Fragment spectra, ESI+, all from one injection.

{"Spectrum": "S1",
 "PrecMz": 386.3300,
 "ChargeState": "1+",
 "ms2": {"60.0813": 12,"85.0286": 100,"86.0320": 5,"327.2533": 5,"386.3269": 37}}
Small ions: 85.0286 C4H5O2+, 60.0813 C3H10N+. No formula scored well. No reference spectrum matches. Retention 5.1 min.

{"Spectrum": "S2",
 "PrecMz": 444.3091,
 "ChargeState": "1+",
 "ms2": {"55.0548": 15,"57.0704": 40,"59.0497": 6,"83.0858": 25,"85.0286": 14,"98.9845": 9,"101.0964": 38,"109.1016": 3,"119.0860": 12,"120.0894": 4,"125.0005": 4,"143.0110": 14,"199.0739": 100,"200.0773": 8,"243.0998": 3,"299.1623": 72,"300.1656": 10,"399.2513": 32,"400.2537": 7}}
Likely formula C20H43O7P ([M+NH4]+, ion C20H47NO7P+). (p = 0.87). Retention 5.3 min.
Peak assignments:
  m/z 399.2513 C18H40O7P+
  m/z 299.1623 C12H28O6P+
  m/z 199.0739 C6H16O5P+
  m/z 143.0110 C2H8O5P+
  m/z 119.0860 C9H11+
  m/z 101.0964 C6H13O+
  m/z 98.9845 H4O4P+
  m/z 85.0286 C4H5O2+
  m/z 83.0858 C6H11+
  m/z 59.0497 C3H7O+
  m/z 57.0704 C4H9+
  m/z 55.0548 C4H7+

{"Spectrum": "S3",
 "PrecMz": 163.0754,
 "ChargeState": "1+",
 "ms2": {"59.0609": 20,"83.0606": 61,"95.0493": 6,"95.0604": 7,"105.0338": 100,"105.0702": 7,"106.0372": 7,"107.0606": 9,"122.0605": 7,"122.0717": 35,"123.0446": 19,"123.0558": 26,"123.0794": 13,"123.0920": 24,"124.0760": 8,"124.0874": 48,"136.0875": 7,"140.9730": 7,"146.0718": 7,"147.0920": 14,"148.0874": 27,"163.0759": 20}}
Likely formula C10H10O2 ([M+H]+, ion C10H11O2+). Retention 5.3 min.

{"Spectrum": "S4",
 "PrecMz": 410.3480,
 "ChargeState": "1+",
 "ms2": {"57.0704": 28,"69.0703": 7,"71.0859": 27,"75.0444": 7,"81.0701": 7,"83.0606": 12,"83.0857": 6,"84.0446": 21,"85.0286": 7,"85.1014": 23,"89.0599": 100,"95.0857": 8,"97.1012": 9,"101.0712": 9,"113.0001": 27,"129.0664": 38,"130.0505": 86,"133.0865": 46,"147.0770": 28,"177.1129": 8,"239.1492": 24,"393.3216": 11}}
Losses from the precursor: NH3 to 393.3216. Small ions: 147.0770 C5H11N2O3+, 133.0865 C6H13O3+, 130.0505 C5H8NO3+, 129.0664 C5H9N2O2+, 101.0712 C4H9N2O+, 97.1012 C7H13+, 95.0857 C7H11+, 89.0599 C4H9O2+, 85.1014 C6H13+, 85.0286 C4H5O2+, 84.0446 C4H6NO+, 83.0857 C6H11+, 83.0606 C4H7N2+, 81.0701 C6H9+, 75.0444 C3H7O2+, 71.0859 C5H11+, 69.0703 C5H9+, 57.0704 C4H9+. No formula scored well. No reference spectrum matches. Retention 5.3 min.

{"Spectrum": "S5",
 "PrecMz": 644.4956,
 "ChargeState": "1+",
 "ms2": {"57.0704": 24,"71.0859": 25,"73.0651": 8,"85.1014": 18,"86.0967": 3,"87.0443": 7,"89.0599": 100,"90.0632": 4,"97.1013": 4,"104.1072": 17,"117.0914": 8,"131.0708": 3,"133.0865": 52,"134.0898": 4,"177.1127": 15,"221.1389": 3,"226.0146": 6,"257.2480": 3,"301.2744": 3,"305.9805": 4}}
[M+NH4]+ of C32H66O11; a weak lead is CCCCCCCCCCCCOCCOCCOCCOCCOCCOCCOCCOCCOCCOCCO or something close to it. Likely class: Organooxygen compounds. (p = 0.53). Retention 5.4 min.
Peak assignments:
  m/z 177.1127 C8H17O4+
  m/z 133.0865 C6H13O3+
  m/z 117.0914 C6H13O2+
  m/z 97.1013 C7H13+
  m/z 89.0599 C4H9O2+
  m/z 87.0443 C4H7O2+
  m/z 85.1014 C6H13+
  m/z 73.0651 C4H9O+
  m/z 71.0859 C5H11+
  m/z 57.0704 C4H9+
Possible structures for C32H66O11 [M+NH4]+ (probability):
  CCCCCCCCCCCCOCCOCCOCCOCCOCCOCCOCCOCCOCCOCCO 0.53
  other 0.47

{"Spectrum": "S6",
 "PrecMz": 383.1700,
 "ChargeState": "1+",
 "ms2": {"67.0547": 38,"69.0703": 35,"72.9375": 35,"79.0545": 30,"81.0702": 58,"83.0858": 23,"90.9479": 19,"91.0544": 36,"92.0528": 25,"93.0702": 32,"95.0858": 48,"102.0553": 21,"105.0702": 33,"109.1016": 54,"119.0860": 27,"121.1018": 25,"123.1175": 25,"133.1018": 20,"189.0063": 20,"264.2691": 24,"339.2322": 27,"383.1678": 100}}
Small ions: 133.1018 C10H13+, 123.1175 C9H15+, 121.1018 C9H13+, 119.0860 C9H11+, 109.1016 C8H13+, 105.0702 C8H9+, 102.0553 C4H8NO2+, 95.0858 C7H11+, 93.0702 C7H9+, 91.0544 C7H7+, 83.0858 C6H11+, 81.0702 C6H9+, 79.0545 C6H7+, 69.0703 C5H9+, 67.0547 C5H7+. No formula scored well. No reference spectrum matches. Retention 5.6 min.

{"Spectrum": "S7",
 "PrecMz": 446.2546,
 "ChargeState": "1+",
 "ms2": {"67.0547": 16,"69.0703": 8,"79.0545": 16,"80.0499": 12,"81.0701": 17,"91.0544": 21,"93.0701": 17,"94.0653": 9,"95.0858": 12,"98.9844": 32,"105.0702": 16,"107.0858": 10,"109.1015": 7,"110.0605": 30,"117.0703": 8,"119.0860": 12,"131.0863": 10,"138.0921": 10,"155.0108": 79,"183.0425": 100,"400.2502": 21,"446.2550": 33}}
Losses from the precursor: CH2O2 to 400.2502. Small ions: 138.0921 C8H12NO+, 131.0863 C10H11+, 119.0860 C9H11+, 117.0703 C9H9+, 110.0605 C6H8NO+, 109.1015 C8H13+, 107.0858 C8H11+, 105.0702 C8H9+, 95.0858 C7H11+, 94.0653 C6H8N+, 93.0701 C7H9+, 91.0544 C7H7+, 81.0701 C6H9+, 80.0499 C5H6N+, 79.0545 C6H7+, 69.0703 C5H9+, 67.0547 C5H7+. No formula scored well. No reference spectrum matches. Retention 5.6 min.

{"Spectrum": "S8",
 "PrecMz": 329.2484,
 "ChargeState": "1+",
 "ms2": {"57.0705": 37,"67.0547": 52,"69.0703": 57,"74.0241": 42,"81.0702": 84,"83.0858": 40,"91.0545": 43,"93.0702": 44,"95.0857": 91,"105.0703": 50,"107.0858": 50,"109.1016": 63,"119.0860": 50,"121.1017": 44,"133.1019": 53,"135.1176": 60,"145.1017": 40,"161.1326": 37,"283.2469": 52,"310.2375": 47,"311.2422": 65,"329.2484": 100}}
Small ions: 161.1326 C12H17+, 145.1017 C11H13+, 135.1176 C10H15+, 133.1019 C10H13+, 121.1017 C9H13+, 119.0860 C9H11+, 109.1016 C8H13+, 107.0858 C8H11+, 105.0703 C8H9+, 95.0857 C7H11+, 93.0702 C7H9+, 91.0545 C7H7+, 83.0858 C6H11+, 81.0702 C6H9+, 74.0241 C2H4NO2+, 69.0703 C5H9+, 67.0547 C5H7+, 57.0705 C4H9+. No formula scored well. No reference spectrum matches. Retention 5.6 min.

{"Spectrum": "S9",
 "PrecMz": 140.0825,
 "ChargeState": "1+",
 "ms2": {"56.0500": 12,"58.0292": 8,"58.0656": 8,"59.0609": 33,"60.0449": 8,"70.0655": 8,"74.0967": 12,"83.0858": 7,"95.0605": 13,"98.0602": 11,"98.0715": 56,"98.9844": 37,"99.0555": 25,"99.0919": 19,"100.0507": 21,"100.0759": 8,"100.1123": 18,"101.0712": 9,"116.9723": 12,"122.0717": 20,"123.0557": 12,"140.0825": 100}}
Ion formula probably C6H10N3O+. This scan alone may not settle the call. (p = 0.90). Retention 5.7 min.
Peak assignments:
  m/z 140.0825 C6H10N3O+ precursor
  m/z 123.0557 C6H7N2O+
  m/z 122.0717 C6H8N3+
  m/z 101.0712 C4H9N2O+
  m/z 100.0759 C5H10NO+
  m/z 100.0507 C3H6N3O+
  m/z 99.0555 C4H7N2O+
  m/z 98.0715 C4H8N3+
  m/z 98.0602 C5H8NO+
  m/z 95.0605 C5H7N2+
  m/z 70.0655 C4H8N+
  m/z 60.0449 C2H6NO+
  m/z 59.0609 C2H7N2+
  m/z 58.0656 C3H8N+
  m/z 58.0292 C2H4NO+
  m/z 56.0500 C3H6N+

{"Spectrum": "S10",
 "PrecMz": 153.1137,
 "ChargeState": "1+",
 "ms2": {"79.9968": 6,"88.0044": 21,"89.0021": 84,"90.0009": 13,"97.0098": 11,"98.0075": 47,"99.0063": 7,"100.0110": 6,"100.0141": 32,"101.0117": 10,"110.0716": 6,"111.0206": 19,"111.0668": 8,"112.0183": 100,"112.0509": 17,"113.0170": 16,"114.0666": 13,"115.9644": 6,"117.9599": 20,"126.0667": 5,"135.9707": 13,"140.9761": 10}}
Ion formula probably C7H13N4+. Another ion of the same compound would help confirm this. Some main peaks are unassigned, so the spectrum may be mixed. Retention 5.9 min.

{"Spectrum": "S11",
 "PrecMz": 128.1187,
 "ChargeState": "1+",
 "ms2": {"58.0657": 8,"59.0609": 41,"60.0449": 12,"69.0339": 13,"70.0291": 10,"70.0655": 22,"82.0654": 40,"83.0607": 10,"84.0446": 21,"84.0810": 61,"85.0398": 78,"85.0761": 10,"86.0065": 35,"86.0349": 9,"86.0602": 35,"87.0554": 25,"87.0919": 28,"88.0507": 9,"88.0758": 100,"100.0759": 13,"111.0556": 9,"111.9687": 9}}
Ion formula probably C6H14N3+. This spectrum alone may not be enough to confirm it. Some main peaks are unassigned, so the spectrum may be mixed. Retention 5.9 min.

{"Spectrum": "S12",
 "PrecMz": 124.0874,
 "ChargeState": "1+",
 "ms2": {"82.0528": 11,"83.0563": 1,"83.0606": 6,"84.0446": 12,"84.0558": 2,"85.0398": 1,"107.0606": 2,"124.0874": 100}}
Composition C6H10N3+; not identified further. (p = 0.98). Retention 5.9 min.
Peak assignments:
  m/z 124.0874 C6H10N3+ precursor
  m/z 107.0606 C6H7N2+
  m/z 84.0558 C3H6N3+
  m/z 83.0606 C4H7N2+

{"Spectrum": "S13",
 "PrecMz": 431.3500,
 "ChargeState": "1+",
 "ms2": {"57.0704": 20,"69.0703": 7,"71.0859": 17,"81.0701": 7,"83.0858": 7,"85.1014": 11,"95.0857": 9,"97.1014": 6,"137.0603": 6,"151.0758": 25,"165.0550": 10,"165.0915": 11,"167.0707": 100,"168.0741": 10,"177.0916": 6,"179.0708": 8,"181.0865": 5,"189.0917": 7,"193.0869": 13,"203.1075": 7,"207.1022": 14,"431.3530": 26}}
Likely formula C28H46O3 ([M+H]+, ion C28H47O3+). Likely class: Prenol lipids. (p = 0.76). Retention 6.5 min.
Peak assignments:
  m/z 431.3530 C28H47O3+ precursor
  m/z 207.1022 C12H15O3+
  m/z 203.1075 C13H15O2+
  m/z 193.0869 C11H13O3+
  m/z 189.0917 C12H13O2+
  m/z 181.0865 C10H13O3+
  m/z 179.0708 C10H11O3+
  m/z 177.0916 C11H13O2+
  m/z 167.0707 C9H11O3+
  m/z 165.0915 C10H13O2+
  m/z 165.0550 C9H9O3+
  m/z 151.0758 C9H11O2+
  m/z 137.0603 C8H9O2+
  m/z 97.1014 C7H13+
  m/z 95.0857 C7H11+
  m/z 85.1014 C6H13+
  m/z 83.0858 C6H11+
  m/z 81.0701 C6H9+
  m/z 71.0859 C5H11+
  m/z 69.0703 C5H9+
  m/z 57.0704 C4H9+
Possible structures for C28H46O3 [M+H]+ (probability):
  CC(=CCC1=C(O)C(C)=C(C)C(=O)C1=O)CCCC(C)CCCC(C)CCCC(C)C 0.25
  CC1=C(C)C2=C(CCC(C)(CCCC(C)CCCC(C)CCCC(C)C)O2)C(=O)C1=O 0.19
  2-hexadecyl-2,7,8-trimethyl-3,4-dihydrochromene-5,6-dione, CCCCCCCCCCCCCCCCC1(C)CCC2=C(O1)C(C)=C(C)C(=O)C2=O 0.03
  other 0.53

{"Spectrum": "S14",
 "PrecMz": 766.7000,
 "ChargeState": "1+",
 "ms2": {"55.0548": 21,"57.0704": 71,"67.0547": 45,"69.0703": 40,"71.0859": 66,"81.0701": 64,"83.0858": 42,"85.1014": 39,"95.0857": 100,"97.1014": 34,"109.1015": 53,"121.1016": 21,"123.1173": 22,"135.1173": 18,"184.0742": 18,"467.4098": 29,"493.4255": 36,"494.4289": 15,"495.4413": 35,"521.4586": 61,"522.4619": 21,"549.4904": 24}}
Small ions: 135.1173 C10H15+, 123.1173 C9H15+, 121.1016 C9H13+, 109.1015 C8H13+, 97.1014 C7H13+, 95.0857 C7H11+, 85.1014 C6H13+, 83.0858 C6H11+, 81.0701 C6H9+, 71.0859 C5H11+, 69.0703 C5H9+, 67.0547 C5H7+, 57.0704 C4H9+, 55.0548 C4H7+. No formula scored well. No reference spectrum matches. Retention 6.9 min.

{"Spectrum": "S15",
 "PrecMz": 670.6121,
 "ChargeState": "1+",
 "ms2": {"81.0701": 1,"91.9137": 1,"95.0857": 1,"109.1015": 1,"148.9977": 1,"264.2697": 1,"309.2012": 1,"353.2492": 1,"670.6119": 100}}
Composition C42H81NNaO3+; not identified further. Likely class: Sphingolipids. Another ion of the same compound would help confirm this. (p = 0.98). Retention 7.3 min.
Peak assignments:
  m/z 670.6119 C42H81NNaO3+ precursor
  m/z 264.2697 C18H34N+
  m/z 109.1015 C8H13+
  m/z 95.0857 C7H11+
  m/z 81.0701 C6H9+

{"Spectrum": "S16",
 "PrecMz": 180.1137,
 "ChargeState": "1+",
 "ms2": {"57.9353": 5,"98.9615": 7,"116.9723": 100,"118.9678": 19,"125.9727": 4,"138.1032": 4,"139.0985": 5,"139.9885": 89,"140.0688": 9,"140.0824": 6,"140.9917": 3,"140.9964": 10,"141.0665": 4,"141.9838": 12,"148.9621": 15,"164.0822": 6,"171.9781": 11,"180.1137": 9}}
Ion formula probably C9H14N3O+. Another ion of the same compound would help confirm this. Some main peaks are unassigned, so the spectrum may be mixed. Retention 7.3 min.

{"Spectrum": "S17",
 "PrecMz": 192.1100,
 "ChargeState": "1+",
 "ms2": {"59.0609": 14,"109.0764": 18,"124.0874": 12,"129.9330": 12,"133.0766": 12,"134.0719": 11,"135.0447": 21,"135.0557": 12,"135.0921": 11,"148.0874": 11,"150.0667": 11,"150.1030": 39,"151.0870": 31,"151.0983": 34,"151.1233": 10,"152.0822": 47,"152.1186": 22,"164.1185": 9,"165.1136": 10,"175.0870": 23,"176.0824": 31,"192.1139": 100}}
Small ions: 152.1186 C8H14N3+, 124.0874 C6H10N3+, 109.0764 C6H9N2+, 59.0609 C2H7N2+. No formula scored well. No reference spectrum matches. Retention 7.6 min.

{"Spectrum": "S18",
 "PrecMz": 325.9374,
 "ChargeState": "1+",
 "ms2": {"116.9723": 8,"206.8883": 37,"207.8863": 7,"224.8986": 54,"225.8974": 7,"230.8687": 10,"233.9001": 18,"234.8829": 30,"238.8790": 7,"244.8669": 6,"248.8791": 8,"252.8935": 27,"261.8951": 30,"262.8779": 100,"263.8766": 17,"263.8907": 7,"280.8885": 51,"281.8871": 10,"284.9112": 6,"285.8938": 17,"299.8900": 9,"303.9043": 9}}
Likely inorganic or metal-containing ion. (p = 0.80). Retention 7.8 min.

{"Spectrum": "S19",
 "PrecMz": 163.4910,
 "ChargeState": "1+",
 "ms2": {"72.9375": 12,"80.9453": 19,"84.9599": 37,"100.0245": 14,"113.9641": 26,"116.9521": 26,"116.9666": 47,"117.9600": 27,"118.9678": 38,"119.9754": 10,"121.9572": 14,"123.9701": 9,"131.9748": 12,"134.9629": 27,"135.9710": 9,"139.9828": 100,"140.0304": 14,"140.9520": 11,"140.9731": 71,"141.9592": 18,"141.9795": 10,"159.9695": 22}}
No formula scored well. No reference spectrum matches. Retention 8.0 min.

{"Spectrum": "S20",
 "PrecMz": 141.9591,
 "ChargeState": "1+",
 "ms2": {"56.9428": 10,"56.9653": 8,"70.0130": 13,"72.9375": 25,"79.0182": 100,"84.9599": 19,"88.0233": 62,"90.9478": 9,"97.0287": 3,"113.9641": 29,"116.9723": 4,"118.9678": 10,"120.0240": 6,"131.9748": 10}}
Likely inorganic or metal-containing ion. (p = 0.80). Retention 8.2 min.

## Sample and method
Source: Mus musculus
Acquired on: Q Exactive
Study design: Mice were raised for 10 weeks under normal oxygen or intermittent hypoxia.
Material: aorta
Project: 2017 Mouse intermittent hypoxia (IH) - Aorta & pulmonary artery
Keywords: intermittent hypoxia, Pulmonary Artery, Aorta
